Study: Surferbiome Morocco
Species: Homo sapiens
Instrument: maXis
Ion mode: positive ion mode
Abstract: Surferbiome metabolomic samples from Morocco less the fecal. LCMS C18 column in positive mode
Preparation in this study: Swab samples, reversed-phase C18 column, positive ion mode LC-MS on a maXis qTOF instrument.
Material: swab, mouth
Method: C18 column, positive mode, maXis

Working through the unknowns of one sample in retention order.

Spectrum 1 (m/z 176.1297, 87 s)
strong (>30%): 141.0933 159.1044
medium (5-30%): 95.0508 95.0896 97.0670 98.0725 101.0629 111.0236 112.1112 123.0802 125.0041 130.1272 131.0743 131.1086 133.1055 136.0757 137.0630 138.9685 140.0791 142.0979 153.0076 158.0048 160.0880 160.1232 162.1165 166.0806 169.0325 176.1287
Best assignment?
Mass differences fit NH3 to 159.1044, H2O + NH3 to 141.0933, CH3NO to 131.1086. Ion formula C8H18NO3+; adduct and structure open.

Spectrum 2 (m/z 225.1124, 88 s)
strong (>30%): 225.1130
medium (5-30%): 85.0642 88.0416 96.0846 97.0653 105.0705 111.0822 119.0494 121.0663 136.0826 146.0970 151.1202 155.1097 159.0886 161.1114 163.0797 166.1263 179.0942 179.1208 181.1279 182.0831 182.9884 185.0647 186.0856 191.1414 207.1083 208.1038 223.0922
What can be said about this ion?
Best ion formula, uncertain: C12H17O4+. This scan alone may not settle the call. Much of the strong signal is not assigned to this ion.

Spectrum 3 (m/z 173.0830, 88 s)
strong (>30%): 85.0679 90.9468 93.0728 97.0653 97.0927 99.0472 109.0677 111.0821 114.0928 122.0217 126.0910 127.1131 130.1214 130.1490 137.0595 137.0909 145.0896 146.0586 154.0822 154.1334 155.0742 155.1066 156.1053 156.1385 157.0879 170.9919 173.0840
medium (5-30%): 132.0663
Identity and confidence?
Mass differences fit CH2O2 + H2O to 109.0677. Best ion formula, uncertain: C8H13O4+. This scan alone may not settle the call. Much of the strong signal is not assigned to this ion.

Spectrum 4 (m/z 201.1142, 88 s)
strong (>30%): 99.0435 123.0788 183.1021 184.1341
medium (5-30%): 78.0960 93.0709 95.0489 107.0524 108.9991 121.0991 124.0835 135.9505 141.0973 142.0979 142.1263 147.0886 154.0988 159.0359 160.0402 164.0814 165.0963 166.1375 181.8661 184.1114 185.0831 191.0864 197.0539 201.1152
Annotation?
Best ion formula, uncertain: C10H17O4+. Much of the strong signal is not assigned to this ion.

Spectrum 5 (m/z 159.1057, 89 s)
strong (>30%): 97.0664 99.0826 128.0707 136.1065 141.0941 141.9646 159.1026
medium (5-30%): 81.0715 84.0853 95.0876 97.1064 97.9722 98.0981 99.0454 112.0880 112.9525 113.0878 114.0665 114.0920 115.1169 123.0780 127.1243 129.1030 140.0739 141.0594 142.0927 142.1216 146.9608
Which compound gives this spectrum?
Mass differences fit H2O to 141.0941, CO2 to 115.1169. Low-mass fragments fit 99.0826 C6H11O+, 95.0876 C7H11+.

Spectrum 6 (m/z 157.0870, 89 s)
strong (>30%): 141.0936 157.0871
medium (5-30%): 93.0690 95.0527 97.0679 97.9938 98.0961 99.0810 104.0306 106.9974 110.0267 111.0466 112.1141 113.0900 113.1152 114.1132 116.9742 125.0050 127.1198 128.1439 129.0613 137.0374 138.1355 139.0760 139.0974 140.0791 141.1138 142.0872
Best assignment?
Mass differences fit H2O to 139.0760. Best ion formula, uncertain: C8H13O3+. Much of the strong signal is not assigned to this ion.

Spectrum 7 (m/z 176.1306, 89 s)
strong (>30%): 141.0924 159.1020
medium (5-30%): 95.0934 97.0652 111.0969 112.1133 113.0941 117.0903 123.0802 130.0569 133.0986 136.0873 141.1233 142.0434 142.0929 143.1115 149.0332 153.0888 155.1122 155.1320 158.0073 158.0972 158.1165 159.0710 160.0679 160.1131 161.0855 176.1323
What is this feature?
Mass differences fit H2O + NH3 to 141.0924, CH2O2 + H2O to 112.1133. Ion formula C8H18NO3+; adduct and structure open.

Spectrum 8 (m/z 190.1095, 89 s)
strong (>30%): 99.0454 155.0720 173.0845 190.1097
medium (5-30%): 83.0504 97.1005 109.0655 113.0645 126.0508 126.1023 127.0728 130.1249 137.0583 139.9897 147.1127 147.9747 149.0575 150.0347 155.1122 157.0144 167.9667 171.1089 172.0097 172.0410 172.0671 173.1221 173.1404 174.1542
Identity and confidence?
Mass differences fit NH3 to 173.0845, H2O + NH3 to 155.0720, C3H9NO2 to 99.0454. Best ion formula, uncertain: C8H16NO4+. Much of the strong signal is not assigned to this ion.

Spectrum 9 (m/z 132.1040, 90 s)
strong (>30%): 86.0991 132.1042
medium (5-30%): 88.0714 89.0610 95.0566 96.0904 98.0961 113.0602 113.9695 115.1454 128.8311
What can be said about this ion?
Mass differences fit CH2O2 to 86.0991. Best ion formula, uncertain: C6H14NO2+. This scan alone may not settle the call.

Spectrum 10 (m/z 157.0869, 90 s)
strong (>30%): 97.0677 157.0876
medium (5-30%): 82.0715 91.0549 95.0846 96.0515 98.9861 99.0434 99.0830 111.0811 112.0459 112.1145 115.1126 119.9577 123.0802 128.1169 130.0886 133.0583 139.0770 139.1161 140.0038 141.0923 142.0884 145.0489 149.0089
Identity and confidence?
Mass differences fit H2O to 139.0770, CH2O2 to 111.0811. Best ion formula, uncertain: C8H13O3+.

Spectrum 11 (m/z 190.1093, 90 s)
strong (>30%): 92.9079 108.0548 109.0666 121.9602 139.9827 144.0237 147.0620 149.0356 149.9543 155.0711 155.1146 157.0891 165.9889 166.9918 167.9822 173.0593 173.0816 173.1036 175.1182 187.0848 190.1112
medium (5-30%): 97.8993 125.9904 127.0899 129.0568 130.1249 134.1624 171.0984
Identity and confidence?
Mass differences fit NH3 to 173.0816, H2O + NH3 to 155.0711. Best ion formula, uncertain: C8H16NO4+. Much of the strong signal is not assigned to this ion.

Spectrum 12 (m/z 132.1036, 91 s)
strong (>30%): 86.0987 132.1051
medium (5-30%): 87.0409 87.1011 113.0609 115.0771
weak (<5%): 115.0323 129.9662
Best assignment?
Mass differences fit NH3 to 115.0771, CH2O2 to 86.0987. Low-mass fragments fit 86.0987 C5H12N+. Formula candidates: C6H14NO2+ (score 0.72, explains 44%). If right, neutral C6H13NO2, [M+H]+.

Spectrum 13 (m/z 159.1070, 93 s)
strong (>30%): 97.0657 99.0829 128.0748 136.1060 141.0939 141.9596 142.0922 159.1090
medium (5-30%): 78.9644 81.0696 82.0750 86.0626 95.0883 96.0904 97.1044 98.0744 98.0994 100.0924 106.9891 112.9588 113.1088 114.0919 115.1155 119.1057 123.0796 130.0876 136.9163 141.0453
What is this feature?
Not annotated.

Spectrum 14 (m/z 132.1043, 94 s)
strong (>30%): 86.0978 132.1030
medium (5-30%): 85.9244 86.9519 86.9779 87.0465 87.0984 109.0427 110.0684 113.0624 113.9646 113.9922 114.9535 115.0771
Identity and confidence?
Mass differences fit NH3 to 115.0771, C2H7N to 87.0465, CH2O2 to 86.0978. Ion formula C6H14NO2+; adduct and structure open. This scan alone may not settle the call.

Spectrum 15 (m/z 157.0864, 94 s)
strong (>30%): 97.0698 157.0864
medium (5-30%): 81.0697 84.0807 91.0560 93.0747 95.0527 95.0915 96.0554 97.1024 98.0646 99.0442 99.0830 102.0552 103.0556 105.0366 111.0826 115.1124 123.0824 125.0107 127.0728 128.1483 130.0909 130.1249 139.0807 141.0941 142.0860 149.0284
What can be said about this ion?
Mass differences fit 3 H2O to 103.0556. Low-mass fragments fit 102.0552 C4H8NO2+, 97.1024 C7H13+, 84.0807 C5H10N+.

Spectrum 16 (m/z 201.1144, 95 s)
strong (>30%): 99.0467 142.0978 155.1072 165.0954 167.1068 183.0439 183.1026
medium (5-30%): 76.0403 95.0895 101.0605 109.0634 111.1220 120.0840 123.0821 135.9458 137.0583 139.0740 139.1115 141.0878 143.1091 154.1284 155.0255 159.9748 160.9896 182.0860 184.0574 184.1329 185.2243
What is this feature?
Mass differences fit H2O to 183.1026. Best ion formula, uncertain: C10H17O4+.

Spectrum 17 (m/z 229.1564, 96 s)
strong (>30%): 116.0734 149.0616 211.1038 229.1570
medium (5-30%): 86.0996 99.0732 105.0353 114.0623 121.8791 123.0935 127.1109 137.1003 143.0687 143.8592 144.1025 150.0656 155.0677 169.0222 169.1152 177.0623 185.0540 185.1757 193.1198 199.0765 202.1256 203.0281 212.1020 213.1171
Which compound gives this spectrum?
Best ion formula, uncertain: C11H21N2O3+. The call may need more than this one scan. Much of the strong signal is not assigned to this ion.

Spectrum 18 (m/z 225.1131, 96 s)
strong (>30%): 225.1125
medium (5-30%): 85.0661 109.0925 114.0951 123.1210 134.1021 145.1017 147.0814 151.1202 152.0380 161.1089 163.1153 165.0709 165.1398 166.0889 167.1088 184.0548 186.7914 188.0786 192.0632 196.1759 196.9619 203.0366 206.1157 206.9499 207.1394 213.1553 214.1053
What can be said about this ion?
Best ion formula, uncertain: C12H17O4+. This scan alone may not settle the call. Much of the strong signal is not assigned to this ion.

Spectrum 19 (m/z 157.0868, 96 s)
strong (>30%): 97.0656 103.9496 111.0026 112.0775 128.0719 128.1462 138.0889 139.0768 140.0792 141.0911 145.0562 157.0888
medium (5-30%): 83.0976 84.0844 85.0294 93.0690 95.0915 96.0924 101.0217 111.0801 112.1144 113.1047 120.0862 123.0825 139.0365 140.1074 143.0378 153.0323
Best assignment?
Mass differences fit H2O to 139.0768, CH2O2 to 111.0801, C2H4O2 to 97.0656. Best ion formula, uncertain: C8H13O3+. Much of the strong signal is not assigned to this ion.
